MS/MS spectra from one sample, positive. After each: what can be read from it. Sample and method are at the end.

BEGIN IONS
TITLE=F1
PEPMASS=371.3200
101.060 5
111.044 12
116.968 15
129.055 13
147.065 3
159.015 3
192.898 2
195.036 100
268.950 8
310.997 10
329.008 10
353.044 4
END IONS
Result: By mass alone: 129.055 C6H9O3+, 111.044 C6H7O2+, 101.060 C5H9O2+. Retention 1850 s.

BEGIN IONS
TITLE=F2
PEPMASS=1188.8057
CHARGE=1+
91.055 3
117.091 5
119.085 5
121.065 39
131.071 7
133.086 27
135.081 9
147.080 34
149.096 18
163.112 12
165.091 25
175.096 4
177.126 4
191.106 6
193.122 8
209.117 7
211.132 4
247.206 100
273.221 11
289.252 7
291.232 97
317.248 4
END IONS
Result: By mass alone: 149.096 C10H13O+, 135.081 C9H11O+, 133.086 C6H13O3+, 131.071 C6H11O3+, 121.065 C8H9O+. Often a marker: 133.086 (polyethylene glycol unit); isomers are possible. Retention 1819 s.

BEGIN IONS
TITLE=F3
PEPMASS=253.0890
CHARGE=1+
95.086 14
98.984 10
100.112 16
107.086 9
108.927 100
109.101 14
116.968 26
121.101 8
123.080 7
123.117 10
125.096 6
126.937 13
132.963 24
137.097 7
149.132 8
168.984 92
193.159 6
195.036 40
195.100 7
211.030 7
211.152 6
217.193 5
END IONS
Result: By mass alone: 149.132 C11H17+, 137.097 C9H13O+, 123.117 C9H15+, 121.101 C9H13+, 109.101 C8H13+, 107.086 C8H11+, 95.086 C7H11+. Retention 1843 s.

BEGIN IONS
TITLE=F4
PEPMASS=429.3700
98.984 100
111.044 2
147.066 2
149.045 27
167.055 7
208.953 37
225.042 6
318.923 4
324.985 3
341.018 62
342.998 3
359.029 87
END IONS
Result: Likely siloxane background ion. Confidence 0.95. Retention 1866 s.

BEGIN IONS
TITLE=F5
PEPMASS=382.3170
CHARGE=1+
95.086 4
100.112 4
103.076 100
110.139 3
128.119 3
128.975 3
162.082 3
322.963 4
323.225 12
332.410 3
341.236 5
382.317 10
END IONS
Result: By mass alone: 103.076 C5H11O2+. Retention 1854 s.

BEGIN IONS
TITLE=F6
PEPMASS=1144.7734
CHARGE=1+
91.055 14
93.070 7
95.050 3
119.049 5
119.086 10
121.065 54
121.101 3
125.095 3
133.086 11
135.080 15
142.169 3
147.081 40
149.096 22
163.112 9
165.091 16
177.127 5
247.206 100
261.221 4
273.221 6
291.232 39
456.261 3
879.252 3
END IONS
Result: By mass alone: 163.112 C11H15O+, 149.096 C10H13O+, 135.080 C9H11O+, 121.065 C8H9O+, 119.086 C9H11+, 93.070 C7H9+, 91.055 C7H7+. Retention 1856 s.

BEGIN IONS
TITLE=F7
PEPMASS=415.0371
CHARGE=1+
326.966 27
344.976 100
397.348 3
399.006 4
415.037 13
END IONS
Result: Likely inorganic or metal-containing ion. Confidence 0.80. Retention 1888 s.

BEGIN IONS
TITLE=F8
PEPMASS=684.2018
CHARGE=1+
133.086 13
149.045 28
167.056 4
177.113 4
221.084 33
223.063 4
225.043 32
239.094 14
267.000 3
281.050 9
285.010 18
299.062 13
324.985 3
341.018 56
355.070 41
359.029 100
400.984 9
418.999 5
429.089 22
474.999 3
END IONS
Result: Likely siloxane background ion. Confidence 0.95. Retention 1875 s.

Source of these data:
Organism or sample type: Mus musculus
Acquired on: LTQ Orbitrap Velos
Time: 2 days
Material: lung
Method: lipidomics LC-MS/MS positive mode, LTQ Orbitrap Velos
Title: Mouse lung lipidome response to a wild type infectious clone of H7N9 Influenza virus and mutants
